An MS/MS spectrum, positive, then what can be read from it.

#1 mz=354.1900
strong (>30%): 81.070 [C6H9+] 93.070 [C7H9+] 95.049 [C6H7O+] 95.086 [C7H11+] 99.044 [C5H7O2+] 107.086 [C8H11+] 123.080 125.096 133.101 [C10H13+] 175.112 [C12H15O+ loss of C6H13NO5]
Assignment: Composition C18H28NO6+; not identified further. This scan alone may not settle the call. Eluted at 187 s.

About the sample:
Organism: Homo sapiens
Instrument: Q Exactive
Method: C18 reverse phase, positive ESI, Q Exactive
Extract: ethanol-water (9:1)
Material: arm skin swab
Time: day 3
Tags: SEED, untargeted metabolomics, fecal
